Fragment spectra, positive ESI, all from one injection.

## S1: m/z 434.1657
343.0283[94]
341.1881[65]
341.1272[305]
341.0719[53]
323.2267[60]
323.0627[69]
270.2115[79]
241.1067[306] <C12H17O5+>
223.1681[60] <C14H23O2+>
223.0961[999] <C12H15O4+>
200.2284[104]
195.1367[65] <C12H19O2+>
181.0849[78] <C10H13O3+>
130.9260[62]
130.8825[89]
130.8637[69]
130.8431[61]
120.0989[62]
-> Ion formula probably C18H28NO11+. tR 439 s.

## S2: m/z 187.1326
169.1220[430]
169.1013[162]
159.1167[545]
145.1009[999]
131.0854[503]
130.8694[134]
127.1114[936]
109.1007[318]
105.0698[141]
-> Likely formula C10H18O3 ([M+H]+, ion C10H19O3+). tR 432 s.

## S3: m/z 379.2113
361.1998[133] <C21H29O5+ (H2O lost)>
352.9316[113]
347.1853[181] <C20H27O5+ (CH4O lost)>
343.0198[111]
341.2098[97]
341.1528[310]
341.1066[74]
341.0420[79]
270.2135[120]
200.2287[143]
197.0805[999] <C10H13O4+>
130.9510[76]
130.8810[89]
130.8692[77]
130.8354[105]
130.8224[71]
120.0955[98]
94.8902[70]
-> [M+H]+ of C21H30O6; best candidate, uncertain: CCCCCCCCCC(=CC1=C(C)C(=O)C(OC)=C(OC)C1=O)C(=O)O. Likely class: Prenol lipids. tR 489 s.
Candidates for C21H30O6 [M+H]+, with the chance of each: 0.56 CCCCCCCCCC(=CC1=C(C)C(=O)C(OC)=C(OC)C1=O)C(=O)O; 0.44 something else

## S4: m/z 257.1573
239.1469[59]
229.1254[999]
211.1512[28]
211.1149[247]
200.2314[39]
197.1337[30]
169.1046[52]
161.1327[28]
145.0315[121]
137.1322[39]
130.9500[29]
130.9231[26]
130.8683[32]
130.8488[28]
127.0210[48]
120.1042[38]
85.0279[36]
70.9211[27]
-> Ranked ion formulas (unconfirmed): C14H25O2S+ (57% of fragment height). Under C14H25O2S+: fragments: 229.1254 C12H21O2S+, 211.1149 C12H19OS+, 169.1046 C10H17S+, 145.0315 C6H9O2S+, 127.0210 C6H7OS+. Precursor loses C2H4 to 229.1254, C2H6O to 211.1149. tR 492 s.

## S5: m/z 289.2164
271.2055[999] <C19H27O+ (H2O lost)>
271.1700[93]
270.1968[143] <C19H26O+•>
261.1345[175]
253.1948[399] <C19H25+ (2 H2O lost)>
213.1628[92] <C16H21+ (C3H8O2 lost)>
209.1537[66] <C13H21O2+ (C6H8 lost)>
200.2281[170]
172.9299[100]
130.8851[79]
130.8704[134]
130.8528[78]
130.8460[83]
130.8344[97]
130.8248[87]
120.0875[114]
94.8851[96]
70.9209[129]
-> Likely formula C19H28O2 ([M+H]+, ion C19H29O2+). Likely class: Steroids and steroid derivatives. tR 465 s.
Candidates for C19H28O2 [M+H]+, with the chance of each: 0.32 Dehydroepiandrosterone, CC12CCC3C(CC=C4CC(O)CCC43C)C1CCC2=O; 0.04 CC12CCC3C(=CCC4CC(O)CCC43C)C1CCC2=O; 0.04 Trestolone, CC1CC2=CC(=O)CCC2C2CCC3(C)C(O)CCC3C12; 0.03 androstanedione, CC12CCC3C(CCC4CC(=O)CCC43C)C1CCC2=O; 0.57 something else

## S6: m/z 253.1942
235.1690[934]
235.1330[145]
225.1634[229] <C17H21+ (C2H4 lost)>
217.1584[187]
211.1478[684] <C16H19+ (C3H6 lost)>
199.1477[167] <C15H19+ (C4H6 lost)>
197.1321[999] <C15H17+ (C4H8 lost)>
185.1322[378] <C14H17+ (C5H8 lost)>
183.1165[399] <C14H15+ (C5H10 lost)>
173.1321[147] <C13H17+ (C6H8 lost)>
171.1165[901] <C13H15+ (C6H10 lost)>
165.1272[277]
159.1167[328] <C12H15+ (C7H10 lost)>
157.1009[389] <C12H13+ (C7H12 lost)>
147.1167[318] <C11H15+>
145.1008[266] <C11H13+>
143.0852[350] <C11H11+>
137.0958[567]
-> Ion formula probably C19H25+. A better scan would help confirm this. tR 443 s.

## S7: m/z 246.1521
229.1255[999] <C12H21O2S+ (NH3 lost)>
202.1282[69]
200.2275[190]
173.0406[199]
169.1219[70] <C10H17O2+ (C2H7NS lost)>
168.0829[65] <C9H14NS+ (C3H10O2 lost)>
143.0085[153]
131.0057[66]
130.8947[82]
130.8484[103]
130.8410[92]
130.8251[63]
109.1017[90] <C8H13+>
105.0918[61]
102.9486[57]
76.9068[100]
70.9210[139]
60.9493[72]
-> Ion formula probably C12H24NO2S+. tR 429 s.

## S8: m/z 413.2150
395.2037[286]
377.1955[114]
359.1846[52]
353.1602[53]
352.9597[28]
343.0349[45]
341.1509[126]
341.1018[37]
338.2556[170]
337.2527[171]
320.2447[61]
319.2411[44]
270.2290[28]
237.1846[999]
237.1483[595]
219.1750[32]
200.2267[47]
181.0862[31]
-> Ranked ion formulas (unconfirmed): C21H33O8+ (39% of fragment height). If right, neutral C21H32O8, [M+H]+. Under C21H33O8+: fragments: 377.1955 C21H29O6+, 359.1846 C21H27O5+, 237.1846 C15H25O2+, 237.1483 C14H21O3+. Precursor loses H2O to 395.2037. tR 462 s.

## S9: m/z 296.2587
279.2319[999] <C18H31O2+ (NH3 lost)>
261.2216[136] <C18H29O+ (H2O + NH3 lost)>
200.2252[182]
195.8101[107]
143.0178[187]
130.9661[100]
130.8962[120]
130.8334[130]
70.9211[129]
-> Ion formula probably C18H34NO2+. tR 629 s.

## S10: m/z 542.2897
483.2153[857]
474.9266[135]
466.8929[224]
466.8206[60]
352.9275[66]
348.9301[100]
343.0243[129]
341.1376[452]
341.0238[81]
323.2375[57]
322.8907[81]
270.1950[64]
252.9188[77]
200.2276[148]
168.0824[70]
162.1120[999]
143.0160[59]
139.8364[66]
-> Precursor loses C3H9N to 483.2153. tR 531 s.

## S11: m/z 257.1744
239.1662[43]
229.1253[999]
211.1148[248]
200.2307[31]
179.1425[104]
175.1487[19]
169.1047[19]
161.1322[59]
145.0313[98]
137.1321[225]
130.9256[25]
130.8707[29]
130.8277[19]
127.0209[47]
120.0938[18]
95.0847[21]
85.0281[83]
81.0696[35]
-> Ion formula probably C14H25O4+. Some main peaks are unassigned, so the spectrum may be mixed. tR 491 s.

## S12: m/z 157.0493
142.9107[55]
142.0775[132]
139.1114[241]
139.0740[64]
130.9559[45]
130.9140[55]
130.8626[71]
130.8464[70]
130.8352[55]
129.0704[106]
120.0837[131]
111.0801[58]
94.8814[83]
85.0281[999] <C4H5O2+ (C3H4O2 lost)>
70.9210[112]
50.9249[43]
-> Likely formula C7H8O4 ([M+H]+, ion C7H9O4+). tR 480 s.

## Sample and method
Sample origin: Homo sapiens
MS platform: LTQ Orbitrap
Method: positive ionization, DDA, LTQ Orbitrap
Material: urine
Treatment: bilberry (Vaccinium myrtillus) supplement
Time: 0 min
Title: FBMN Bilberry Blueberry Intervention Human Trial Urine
Tags: Metabolomics, Clinical trial, Human Urine, High Resolution LC-MS
